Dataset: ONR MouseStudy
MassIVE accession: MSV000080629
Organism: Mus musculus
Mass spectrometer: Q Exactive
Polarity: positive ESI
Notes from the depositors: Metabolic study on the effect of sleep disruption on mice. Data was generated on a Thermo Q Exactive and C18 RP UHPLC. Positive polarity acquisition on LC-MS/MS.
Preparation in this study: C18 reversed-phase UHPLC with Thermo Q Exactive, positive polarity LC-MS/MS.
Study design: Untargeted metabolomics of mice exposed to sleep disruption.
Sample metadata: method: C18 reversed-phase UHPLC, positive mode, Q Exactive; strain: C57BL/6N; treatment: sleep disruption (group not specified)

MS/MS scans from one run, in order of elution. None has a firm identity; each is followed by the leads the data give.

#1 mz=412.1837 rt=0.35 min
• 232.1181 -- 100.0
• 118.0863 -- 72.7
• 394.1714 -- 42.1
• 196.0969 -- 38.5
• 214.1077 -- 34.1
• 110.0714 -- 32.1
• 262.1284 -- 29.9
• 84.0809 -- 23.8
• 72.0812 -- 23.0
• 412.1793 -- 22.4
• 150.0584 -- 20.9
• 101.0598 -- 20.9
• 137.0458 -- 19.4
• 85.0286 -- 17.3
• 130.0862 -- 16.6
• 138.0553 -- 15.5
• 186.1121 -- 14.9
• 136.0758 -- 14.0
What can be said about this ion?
Small ions: 138.0553 C7H8NO2+, 118.0863 C5H12NO2+, 85.0286 C4H5O2+, 84.0809 C5H10N+, 72.0812 C4H10N+. Commonly read as 84.0809 (lysine or pipecolate immonium), though other structures fit. Ranked ion formulas (unconfirmed): C20H27N3NaO5+ (91% of fragment height). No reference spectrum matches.

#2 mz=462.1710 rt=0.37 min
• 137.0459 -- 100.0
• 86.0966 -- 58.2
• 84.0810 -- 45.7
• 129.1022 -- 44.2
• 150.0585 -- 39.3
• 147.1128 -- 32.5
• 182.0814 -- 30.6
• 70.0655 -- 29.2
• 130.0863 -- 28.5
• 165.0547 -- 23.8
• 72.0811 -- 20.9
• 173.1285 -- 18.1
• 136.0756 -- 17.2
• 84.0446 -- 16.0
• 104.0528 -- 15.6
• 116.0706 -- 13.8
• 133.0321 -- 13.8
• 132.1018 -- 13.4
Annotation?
Small ions: 147.1128 C6H15N2O2+, 116.0706 C5H10NO2+, 86.0966 C5H12N+, 84.0810 C5H10N+, 84.0446 C4H6NO+, 72.0811 C4H10N+, 70.0655 C4H8N+. Commonly read as 86.0966 (leucine or isoleucine immonium), 84.0810 (lysine or pipecolate immonium), 84.0446 (glutamate or glutamine fragment), though other structures fit. Formula: undetermined. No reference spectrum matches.

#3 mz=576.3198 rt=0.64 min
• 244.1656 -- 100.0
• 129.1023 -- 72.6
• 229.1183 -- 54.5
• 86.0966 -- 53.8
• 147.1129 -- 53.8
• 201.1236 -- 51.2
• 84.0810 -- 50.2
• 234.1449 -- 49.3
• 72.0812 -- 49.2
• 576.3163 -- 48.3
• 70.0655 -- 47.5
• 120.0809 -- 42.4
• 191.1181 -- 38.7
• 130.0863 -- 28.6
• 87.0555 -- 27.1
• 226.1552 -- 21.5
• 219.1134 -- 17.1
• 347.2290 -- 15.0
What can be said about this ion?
Small ions: 147.1129 C6H15N2O2+, 120.0809 C8H10N+, 87.0555 C3H7N2O+, 86.0966 C5H12N+, 84.0810 C5H10N+, 72.0812 C4H10N+, 70.0655 C4H8N+. Commonly read as 120.0809 (phenylalanine immonium), 86.0966 (leucine or isoleucine immonium), 84.0810 (lysine or pipecolate immonium), though other structures fit. Formula: undetermined. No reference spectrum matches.

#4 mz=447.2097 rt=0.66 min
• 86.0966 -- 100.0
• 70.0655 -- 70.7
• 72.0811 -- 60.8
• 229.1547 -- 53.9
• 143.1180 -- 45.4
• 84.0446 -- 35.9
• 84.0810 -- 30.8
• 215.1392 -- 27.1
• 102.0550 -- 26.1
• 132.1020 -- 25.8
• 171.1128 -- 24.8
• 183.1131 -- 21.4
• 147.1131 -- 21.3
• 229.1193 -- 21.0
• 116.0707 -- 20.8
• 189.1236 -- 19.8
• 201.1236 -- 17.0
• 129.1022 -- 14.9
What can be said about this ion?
Ion C18H31N4O9+, likely [M+H]+ of C18H30N4O9; structure open. Confidence 0.90.
Annotated peaks: 70.0655 = C4H8N+ | 72.0811 = C4H10N+ | 84.0446 = C4H6NO+ | 84.0810 = C5H10N+ | 86.0966 = C5H12N+ | 102.0550 = C4H8NO2+ | 116.0707 = C5H10NO2+ | 129.1022 = C6H13N2O+ | 132.1020 = C6H14NO2+ | 143.1180 = C7H15N2O+ | 147.1131 = C6H15N2O2+ | 171.1128 = C8H15N2O2+ | 183.1131 = C9H15N2O2+ | 189.1236 = C8H17N2O3+ | 201.1236 = C9H17N2O3+ | 215.1392 = C10H19N2O3+ | 229.1193 = C10H17N2O4+ | 229.1547 = C11H21N2O3+

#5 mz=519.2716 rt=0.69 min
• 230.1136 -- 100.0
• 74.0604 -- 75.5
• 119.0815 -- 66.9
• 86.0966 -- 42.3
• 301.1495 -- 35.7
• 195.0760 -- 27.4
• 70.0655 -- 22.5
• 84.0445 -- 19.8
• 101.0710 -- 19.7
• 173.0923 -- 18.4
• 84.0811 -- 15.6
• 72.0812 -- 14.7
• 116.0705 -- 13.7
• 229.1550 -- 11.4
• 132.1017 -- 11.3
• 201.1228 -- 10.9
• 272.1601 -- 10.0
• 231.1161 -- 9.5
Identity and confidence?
Small ions: 119.0815 C4H11N2O2+, 116.0705 C5H10NO2+, 101.0710 C4H9N2O+, 86.0966 C5H12N+, 84.0811 C5H10N+, 84.0445 C4H6NO+, 74.0604 C3H8NO+, 72.0812 C4H10N+, 70.0655 C4H8N+. Commonly read as 86.0966 (leucine or isoleucine immonium), 84.0811 (lysine or pipecolate immonium), 84.0445 (glutamate or glutamine fragment), though other structures fit. Formula: undetermined. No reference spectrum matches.

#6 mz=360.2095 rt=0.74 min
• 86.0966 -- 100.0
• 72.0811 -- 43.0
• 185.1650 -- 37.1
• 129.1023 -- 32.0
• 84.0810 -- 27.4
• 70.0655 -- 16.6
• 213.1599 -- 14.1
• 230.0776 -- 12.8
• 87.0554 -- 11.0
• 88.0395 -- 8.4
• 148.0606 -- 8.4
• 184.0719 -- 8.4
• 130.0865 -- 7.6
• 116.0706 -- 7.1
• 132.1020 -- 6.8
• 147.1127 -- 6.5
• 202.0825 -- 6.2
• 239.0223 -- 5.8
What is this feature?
Small ions: 147.1127 C6H15N2O2+, 130.0865 C6H12NO2+, 116.0706 C5H10NO2+, 88.0395 C3H6NO2+, 87.0554 C3H7N2O+, 86.0966 C5H12N+, 84.0810 C5H10N+, 72.0811 C4H10N+, 70.0655 C4H8N+. Commonly read as 84.0810 (lysine or pipecolate immonium), 70.0655 (proline immonium), though other structures fit. Formula: undetermined. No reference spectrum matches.

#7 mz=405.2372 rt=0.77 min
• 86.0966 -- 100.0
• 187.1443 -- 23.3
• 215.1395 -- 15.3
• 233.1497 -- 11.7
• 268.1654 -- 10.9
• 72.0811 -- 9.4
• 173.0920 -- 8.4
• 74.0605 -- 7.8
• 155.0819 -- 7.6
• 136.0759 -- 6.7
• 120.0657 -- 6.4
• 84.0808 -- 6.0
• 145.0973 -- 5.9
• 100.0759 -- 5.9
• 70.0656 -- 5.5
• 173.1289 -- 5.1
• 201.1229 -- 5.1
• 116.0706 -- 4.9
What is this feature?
Ranked ion formulas (unconfirmed): C22H33N2O5+ (97% of fragment height). If right, neutral C22H32N2O5, [M+H]+. Under C22H33N2O5+: main product ions: 233.1497 C10H21N2O4+, 215.1395 C10H19N2O3+, 201.1229 C9H17N2O3+, 187.1443 C9H19N2O2+, 173.1289 C8H17N2O2+, 173.0920 C7H13N2O3+, 155.0819 C7H11N2O2+, 145.0973 C6H13N2O2+, 136.0759 C8H10NO+, 120.0657 C4H10NO3+, 116.0706 C5H10NO2+, 100.0759 C5H10NO+, 86.0966 C5H12N+, 84.0808 C5H10N+, 74.0605 C3H8NO+, 72.0811 C4H10N+, 70.0656 C4H8N+. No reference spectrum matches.

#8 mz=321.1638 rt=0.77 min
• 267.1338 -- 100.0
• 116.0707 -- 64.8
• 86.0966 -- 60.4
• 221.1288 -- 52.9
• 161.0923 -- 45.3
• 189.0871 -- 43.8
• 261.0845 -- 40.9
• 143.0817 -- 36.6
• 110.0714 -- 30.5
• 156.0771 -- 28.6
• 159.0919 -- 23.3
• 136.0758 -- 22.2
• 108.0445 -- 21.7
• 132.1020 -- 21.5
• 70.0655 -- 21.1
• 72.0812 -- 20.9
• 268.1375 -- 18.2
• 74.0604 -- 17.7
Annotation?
Small ions: 159.0919 C10H11N2+, 116.0707 C5H10NO2+, 86.0966 C5H12N+, 74.0604 C3H8NO+, 72.0812 C4H10N+, 70.0655 C4H8N+. Commonly read as 159.0919 (tryptophan immonium), 86.0966 (leucine or isoleucine immonium), 70.0655 (proline immonium), though other structures fit. Formula: undetermined. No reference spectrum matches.

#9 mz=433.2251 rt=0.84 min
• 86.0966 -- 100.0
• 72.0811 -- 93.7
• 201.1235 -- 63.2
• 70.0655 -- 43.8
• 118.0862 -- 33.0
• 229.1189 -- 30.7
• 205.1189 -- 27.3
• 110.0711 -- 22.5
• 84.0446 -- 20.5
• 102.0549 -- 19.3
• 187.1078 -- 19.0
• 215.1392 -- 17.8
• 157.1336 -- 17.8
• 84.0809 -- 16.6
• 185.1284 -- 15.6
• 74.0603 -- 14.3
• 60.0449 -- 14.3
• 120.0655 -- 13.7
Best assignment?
Small ions: 120.0655 C4H10NO3+, 118.0862 C5H12NO2+, 110.0711 C5H8N3+, 102.0549 C4H8NO2+, 86.0966 C5H12N+, 84.0809 C5H10N+, 84.0446 C4H6NO+, 74.0603 C3H8NO+, 72.0811 C4H10N+, 70.0655 C4H8N+, 60.0449 C2H6NO+. Commonly read as 110.0711 (histidine immonium), 86.0966 (leucine or isoleucine immonium), 84.0809 (lysine or pipecolate immonium), though other structures fit. Formula: undetermined. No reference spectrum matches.

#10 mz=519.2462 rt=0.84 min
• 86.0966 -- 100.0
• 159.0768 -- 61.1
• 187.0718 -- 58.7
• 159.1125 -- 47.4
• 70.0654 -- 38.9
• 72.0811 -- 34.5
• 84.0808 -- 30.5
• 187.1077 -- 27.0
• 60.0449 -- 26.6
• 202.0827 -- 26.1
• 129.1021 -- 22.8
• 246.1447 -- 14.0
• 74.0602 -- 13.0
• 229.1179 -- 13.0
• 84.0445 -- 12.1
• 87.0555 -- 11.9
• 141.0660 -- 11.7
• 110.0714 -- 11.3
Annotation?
Small ions: 141.0660 C6H9N2O2+, 87.0555 C3H7N2O+, 86.0966 C5H12N+, 84.0808 C5H10N+, 84.0445 C4H6NO+, 74.0602 C3H8NO+, 72.0811 C4H10N+, 70.0654 C4H8N+, 60.0449 C2H6NO+. Commonly read as 86.0966 (leucine or isoleucine immonium), 84.0808 (lysine or pipecolate immonium), 70.0654 (proline immonium), though other structures fit. Formula: undetermined. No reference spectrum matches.

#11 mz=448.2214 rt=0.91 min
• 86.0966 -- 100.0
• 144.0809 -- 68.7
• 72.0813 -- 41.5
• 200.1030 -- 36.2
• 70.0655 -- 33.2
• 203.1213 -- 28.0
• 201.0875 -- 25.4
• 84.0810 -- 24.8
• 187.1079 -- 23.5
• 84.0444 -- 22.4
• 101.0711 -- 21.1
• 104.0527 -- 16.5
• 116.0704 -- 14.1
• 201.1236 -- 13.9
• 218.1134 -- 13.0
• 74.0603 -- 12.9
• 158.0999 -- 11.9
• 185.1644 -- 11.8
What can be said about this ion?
Ion C18H34N5O6S+, likely [M+H]+ of C18H33N5O6S; structure open. Confidence 0.77.
Annotated peaks: 70.0655 = C4H8N+ | 72.0813 = C4H10N+ | 74.0603 = C3H8NO+ | 84.0444 = C4H6NO+ | 84.0810 = C5H10N+ | 86.0966 = C5H12N+ | 101.0711 = C4H9N2O+ | 104.0527 = C4H10NS+ | 116.0704 = C5H10NO2+ | 144.0809 = C10H10N+ | 158.0999 = C8H16NS+ | 185.1644 = C10H21N2O+ | 187.1079 = C8H15N2O3+ | 200.1030 = C8H14N3O3+ | 201.0875 = C8H13N2O4+ | 201.1236 = C9H17N2O3+ | 203.1213 = C9H19N2OS+ | 218.1134 = C8H16N3O4+

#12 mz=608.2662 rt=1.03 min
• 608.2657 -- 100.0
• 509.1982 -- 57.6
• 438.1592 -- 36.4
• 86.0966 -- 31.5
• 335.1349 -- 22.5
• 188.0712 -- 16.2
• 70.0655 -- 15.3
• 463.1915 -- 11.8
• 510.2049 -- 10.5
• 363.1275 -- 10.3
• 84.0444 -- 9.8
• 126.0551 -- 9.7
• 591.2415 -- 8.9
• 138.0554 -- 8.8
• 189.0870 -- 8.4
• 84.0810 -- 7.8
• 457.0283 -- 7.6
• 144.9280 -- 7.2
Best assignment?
Ion C24H39N7NaO10+, likely [M+Na]+ of C24H39N7O10; structure open. Class: Polypeptides. Another ion of the same compound would help confirm this. Confidence 0.89.
Annotated peaks: 70.0655 = C4H8N+ | 84.0444 = C4H6NO+ | 84.0810 = C5H10N+ | 86.0966 = C5H12N+ | 126.0551 = C6H8NO2+ | 138.0554 = C7H8NO2+ | 188.0712 = C11H10NO2+ | 591.2415 = C24H36N6NaO10+ | 608.2657 = C24H39N7NaO10+ precursor

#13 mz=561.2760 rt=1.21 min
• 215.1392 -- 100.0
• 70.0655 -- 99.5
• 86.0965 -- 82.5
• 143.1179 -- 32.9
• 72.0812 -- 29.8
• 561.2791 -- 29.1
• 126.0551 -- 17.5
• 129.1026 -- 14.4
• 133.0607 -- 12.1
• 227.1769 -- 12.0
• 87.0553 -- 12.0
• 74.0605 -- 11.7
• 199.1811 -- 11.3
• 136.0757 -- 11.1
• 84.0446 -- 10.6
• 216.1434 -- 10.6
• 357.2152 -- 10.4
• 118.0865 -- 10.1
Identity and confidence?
Small ions: 129.1026 C6H13N2O+, 118.0865 C5H12NO2+, 87.0553 C3H7N2O+, 86.0965 C5H12N+, 84.0446 C4H6NO+, 74.0605 C3H8NO+, 72.0812 C4H10N+, 70.0655 C4H8N+. Commonly read as 86.0965 (leucine or isoleucine immonium), 70.0655 (proline immonium), though other structures fit. Ranked ion formulas (unconfirmed): C24H41N4O11+ (93% of fragment height). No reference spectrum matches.

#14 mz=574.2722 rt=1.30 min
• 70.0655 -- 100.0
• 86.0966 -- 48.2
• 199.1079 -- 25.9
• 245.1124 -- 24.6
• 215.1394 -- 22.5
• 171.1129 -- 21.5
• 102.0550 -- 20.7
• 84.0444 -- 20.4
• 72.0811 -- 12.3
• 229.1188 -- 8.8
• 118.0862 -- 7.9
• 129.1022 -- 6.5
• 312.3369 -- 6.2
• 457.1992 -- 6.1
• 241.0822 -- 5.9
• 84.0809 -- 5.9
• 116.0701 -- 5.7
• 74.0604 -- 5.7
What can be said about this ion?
Ion C24H40N5O11+, likely [M+H]+ of C24H39N5O11; structure open. Confidence 0.88.
Annotated peaks: 70.0655 = C4H8N+ | 72.0811 = C4H10N+ | 74.0604 = C3H8NO+ | 84.0444 = C4H6NO+ | 84.0809 = C5H10N+ | 86.0966 = C5H12N+ | 102.0550 = C4H8NO2+ | 116.0701 = C5H10NO2+ | 118.0862 = C5H12NO2+ | 129.1022 = C6H13N2O+ | 171.1129 = C8H15N2O2+ | 199.1079 = C9H15N2O3+ | 215.1394 = C10H19N2O3+ | 229.1188 = C10H17N2O4+ | 241.0822 = C10H13N2O5+ | 245.1124 = C10H17N2O5+

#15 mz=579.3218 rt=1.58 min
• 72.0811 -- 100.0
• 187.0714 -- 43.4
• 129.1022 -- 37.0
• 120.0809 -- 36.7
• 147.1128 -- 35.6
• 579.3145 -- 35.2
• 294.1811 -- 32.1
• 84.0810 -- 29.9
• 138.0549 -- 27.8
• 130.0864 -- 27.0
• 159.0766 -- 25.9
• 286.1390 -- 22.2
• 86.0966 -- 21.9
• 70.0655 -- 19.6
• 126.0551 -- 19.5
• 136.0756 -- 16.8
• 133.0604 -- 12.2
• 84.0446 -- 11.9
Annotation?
Small ions: 147.1128 C6H15N2O2+, 120.0809 C8H10N+, 86.0966 C5H12N+, 84.0810 C5H10N+, 84.0446 C4H6NO+, 72.0811 C4H10N+, 70.0655 C4H8N+. Commonly read as 120.0809 (phenylalanine immonium), 86.0966 (leucine or isoleucine immonium), 84.0810 (lysine or pipecolate immonium), though other structures fit. Formula: undetermined. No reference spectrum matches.

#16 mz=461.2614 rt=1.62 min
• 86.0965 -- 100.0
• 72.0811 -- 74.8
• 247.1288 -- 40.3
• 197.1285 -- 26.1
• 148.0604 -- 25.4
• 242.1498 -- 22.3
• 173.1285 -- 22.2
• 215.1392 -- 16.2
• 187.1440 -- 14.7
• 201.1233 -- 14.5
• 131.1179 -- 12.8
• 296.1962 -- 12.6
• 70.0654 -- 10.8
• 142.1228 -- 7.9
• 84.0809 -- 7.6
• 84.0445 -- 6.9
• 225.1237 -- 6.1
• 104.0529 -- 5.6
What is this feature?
Small ions: 86.0965 C5H12N+, 84.0809 C5H10N+, 84.0445 C4H6NO+, 72.0811 C4H10N+, 70.0654 C4H8N+. Commonly read as 86.0965 (leucine or isoleucine immonium), though other structures fit. Formula: undetermined. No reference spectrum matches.

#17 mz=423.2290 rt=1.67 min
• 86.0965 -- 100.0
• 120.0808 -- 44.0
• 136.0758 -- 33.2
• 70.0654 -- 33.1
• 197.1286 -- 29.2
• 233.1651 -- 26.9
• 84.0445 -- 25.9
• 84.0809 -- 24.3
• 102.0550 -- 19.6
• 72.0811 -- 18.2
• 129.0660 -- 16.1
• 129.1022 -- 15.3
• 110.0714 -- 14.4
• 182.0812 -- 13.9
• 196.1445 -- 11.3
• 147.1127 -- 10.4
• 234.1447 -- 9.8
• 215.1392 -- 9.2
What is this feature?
Small ions: 147.1127 C6H15N2O2+, 129.0660 C5H9N2O2+, 120.0808 C8H10N+, 102.0550 C4H8NO2+, 86.0965 C5H12N+, 84.0809 C5H10N+, 84.0445 C4H6NO+, 72.0811 C4H10N+, 70.0654 C4H8N+. Commonly read as 120.0808 (phenylalanine immonium), 86.0965 (leucine or isoleucine immonium), 84.0809 (lysine or pipecolate immonium), though other structures fit. Ranked ion formulas (unconfirmed): C25H31N2O4+ (89% of fragment height). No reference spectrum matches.

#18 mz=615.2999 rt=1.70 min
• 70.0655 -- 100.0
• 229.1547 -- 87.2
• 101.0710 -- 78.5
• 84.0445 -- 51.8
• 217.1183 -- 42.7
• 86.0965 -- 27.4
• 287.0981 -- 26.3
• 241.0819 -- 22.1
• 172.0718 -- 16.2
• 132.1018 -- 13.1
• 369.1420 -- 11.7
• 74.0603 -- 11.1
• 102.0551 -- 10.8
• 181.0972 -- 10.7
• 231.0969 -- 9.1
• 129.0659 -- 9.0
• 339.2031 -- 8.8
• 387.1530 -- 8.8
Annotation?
Ion C26H43N6O11+, likely [M+H]+ of C26H42N6O11; structure open. Confidence 0.89.
Annotated peaks: 70.0655 = C4H8N+ | 74.0603 = C3H8NO+ | 84.0445 = C4H6NO+ | 86.0965 = C5H12N+ | 101.0710 = C4H9N2O+ | 102.0551 = C4H8NO2+ | 129.0659 = C5H9N2O2+ | 132.1018 = C6H14NO2+ | 172.0718 = C6H10N3O3+ | 181.0972 = C9H13N2O2+ | 217.1183 = C9H17N2O4+ | 229.1547 = C11H21N2O3+ | 231.0969 = C9H15N2O5+

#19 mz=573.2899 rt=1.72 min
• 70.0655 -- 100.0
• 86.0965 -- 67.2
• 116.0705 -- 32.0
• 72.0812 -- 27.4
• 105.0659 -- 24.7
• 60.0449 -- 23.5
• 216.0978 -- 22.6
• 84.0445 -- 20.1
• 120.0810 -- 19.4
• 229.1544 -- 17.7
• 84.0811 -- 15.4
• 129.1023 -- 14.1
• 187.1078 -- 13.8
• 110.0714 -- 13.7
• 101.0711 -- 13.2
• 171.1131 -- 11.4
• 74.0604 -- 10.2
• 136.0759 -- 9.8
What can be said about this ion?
Small ions: 136.0759 C8H10NO+, 120.0810 C8H10N+, 116.0705 C5H10NO2+, 105.0659 C3H9N2O2+, 101.0711 C4H9N2O+, 86.0965 C5H12N+, 84.0811 C5H10N+, 84.0445 C4H6NO+, 74.0604 C3H8NO+, 72.0812 C4H10N+, 70.0655 C4H8N+, 60.0449 C2H6NO+. Commonly read as 120.0810 (phenylalanine immonium), 86.0965 (leucine or isoleucine immonium), 84.0811 (lysine or pipecolate immonium), though other structures fit. Formula: undetermined. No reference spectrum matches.

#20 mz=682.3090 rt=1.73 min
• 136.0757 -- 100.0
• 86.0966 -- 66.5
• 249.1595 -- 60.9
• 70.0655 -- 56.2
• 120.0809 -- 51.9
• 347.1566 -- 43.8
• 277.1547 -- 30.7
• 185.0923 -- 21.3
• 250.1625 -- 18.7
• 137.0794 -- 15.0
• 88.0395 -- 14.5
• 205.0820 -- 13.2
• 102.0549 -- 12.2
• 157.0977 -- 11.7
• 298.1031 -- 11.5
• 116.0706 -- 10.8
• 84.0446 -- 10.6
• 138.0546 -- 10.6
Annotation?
Best ion formula, uncertain: C34H44N5O10+. Confidence 0.52.
Annotated peaks: 70.0655 = C4H8N+ | 84.0446 = C4H6NO+ | 86.0966 = C5H12N+ | 88.0395 = C3H6NO2+ | 102.0549 = C4H8NO2+ | 116.0706 = C5H10NO2+ | 120.0809 = C8H10N+ | 136.0757 = C8H10NO+ | 138.0546 = C7H8NO2+ | 157.0977 = C7H13N2O2+ | 185.0923 = C8H13N2O3+ | 205.0820 = C7H13N2O5+ | 249.1595 = C14H21N2O2+ | 277.1547 = C15H21N2O3+ | 298.1031 = C12H16N3O6+ | 347.1566 = C13H23N4O7+

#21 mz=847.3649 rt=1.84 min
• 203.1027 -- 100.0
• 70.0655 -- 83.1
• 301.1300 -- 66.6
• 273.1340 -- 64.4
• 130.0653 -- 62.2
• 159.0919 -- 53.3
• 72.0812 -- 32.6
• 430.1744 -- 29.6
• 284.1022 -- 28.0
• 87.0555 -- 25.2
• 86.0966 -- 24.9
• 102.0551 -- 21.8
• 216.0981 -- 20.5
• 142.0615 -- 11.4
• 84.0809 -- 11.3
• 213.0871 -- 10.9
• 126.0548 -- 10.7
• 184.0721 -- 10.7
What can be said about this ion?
Small ions: 159.0919 C10H11N2+, 130.0653 C9H8N+, 102.0551 C4H8NO2+, 87.0555 C3H7N2O+, 86.0966 C5H12N+, 84.0809 C5H10N+, 72.0812 C4H10N+, 70.0655 C4H8N+. Commonly read as 159.0919 (tryptophan immonium), 130.0653 (indole methylene), 70.0655 (proline immonium), though other structures fit. Formula: undetermined. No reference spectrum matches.

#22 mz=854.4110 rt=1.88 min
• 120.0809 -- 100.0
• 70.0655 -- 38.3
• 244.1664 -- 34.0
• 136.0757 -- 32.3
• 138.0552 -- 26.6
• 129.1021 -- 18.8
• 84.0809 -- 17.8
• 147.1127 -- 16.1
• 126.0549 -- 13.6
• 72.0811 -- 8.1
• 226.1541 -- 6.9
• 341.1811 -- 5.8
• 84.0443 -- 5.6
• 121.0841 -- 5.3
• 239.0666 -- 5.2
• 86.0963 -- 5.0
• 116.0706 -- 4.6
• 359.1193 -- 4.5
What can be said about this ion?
Small ions: 147.1127 C6H15N2O2+, 138.0552 C7H8NO2+, 120.0809 C8H10N+, 84.0809 C5H10N+, 84.0443 C4H6NO+, 72.0811 C4H10N+, 70.0655 C4H8N+. Commonly read as 120.0809 (phenylalanine immonium), 84.0809 (lysine or pipecolate immonium), 70.0655 (proline immonium), though other structures fit. Formula: undetermined. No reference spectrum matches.

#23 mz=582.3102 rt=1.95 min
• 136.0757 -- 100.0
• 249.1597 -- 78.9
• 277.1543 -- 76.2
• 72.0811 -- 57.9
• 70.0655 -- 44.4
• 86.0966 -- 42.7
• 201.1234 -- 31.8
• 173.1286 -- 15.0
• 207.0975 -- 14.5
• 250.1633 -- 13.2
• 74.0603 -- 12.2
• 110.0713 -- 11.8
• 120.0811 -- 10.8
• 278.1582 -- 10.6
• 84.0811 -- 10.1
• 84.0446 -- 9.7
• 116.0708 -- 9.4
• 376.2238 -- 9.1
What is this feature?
Small ions: 120.0811 C8H10N+, 116.0708 C5H10NO2+, 86.0966 C5H12N+, 84.0811 C5H10N+, 84.0446 C4H6NO+, 74.0603 C3H8NO+, 72.0811 C4H10N+, 70.0655 C4H8N+. Commonly read as 86.0966 (leucine or isoleucine immonium), 70.0655 (proline immonium), though other structures fit. Formula: undetermined. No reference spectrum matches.

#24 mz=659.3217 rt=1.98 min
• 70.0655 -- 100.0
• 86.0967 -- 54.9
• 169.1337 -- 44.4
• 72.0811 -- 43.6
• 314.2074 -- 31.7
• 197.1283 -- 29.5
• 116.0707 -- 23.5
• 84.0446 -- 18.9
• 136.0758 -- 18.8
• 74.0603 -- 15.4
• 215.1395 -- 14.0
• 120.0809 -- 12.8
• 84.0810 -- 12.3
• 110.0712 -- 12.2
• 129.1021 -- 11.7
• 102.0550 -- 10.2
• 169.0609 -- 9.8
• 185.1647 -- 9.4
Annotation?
Small ions: 120.0809 C8H10N+, 116.0707 C5H10NO2+, 102.0550 C4H8NO2+, 86.0967 C5H12N+, 84.0810 C5H10N+, 84.0446 C4H6NO+, 74.0603 C3H8NO+, 72.0811 C4H10N+, 70.0655 C4H8N+. Commonly read as 86.0967 (leucine or isoleucine immonium), 84.0446 (glutamate or glutamine fragment), 70.0655 (proline immonium), though other structures fit. Formula: undetermined. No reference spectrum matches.

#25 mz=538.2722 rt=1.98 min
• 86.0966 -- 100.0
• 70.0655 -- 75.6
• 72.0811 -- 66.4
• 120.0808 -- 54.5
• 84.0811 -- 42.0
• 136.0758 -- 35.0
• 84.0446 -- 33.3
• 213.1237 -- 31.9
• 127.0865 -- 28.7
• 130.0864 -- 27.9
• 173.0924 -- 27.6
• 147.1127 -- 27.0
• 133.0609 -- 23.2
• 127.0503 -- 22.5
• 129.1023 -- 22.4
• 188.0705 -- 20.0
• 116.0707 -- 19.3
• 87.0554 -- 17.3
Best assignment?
Small ions: 147.1127 C6H15N2O2+, 130.0864 C6H12NO2+, 127.0503 C5H7N2O2+, 120.0808 C8H10N+, 116.0707 C5H10NO2+, 87.0554 C3H7N2O+, 86.0966 C5H12N+, 84.0811 C5H10N+, 84.0446 C4H6NO+, 72.0811 C4H10N+, 70.0655 C4H8N+. Commonly read as 120.0808 (phenylalanine immonium), 86.0966 (leucine or isoleucine immonium), 84.0811 (lysine or pipecolate immonium), though other structures fit. Ranked ion formulas (unconfirmed): C21H40N5O11+ (100% of fragment height). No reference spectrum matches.
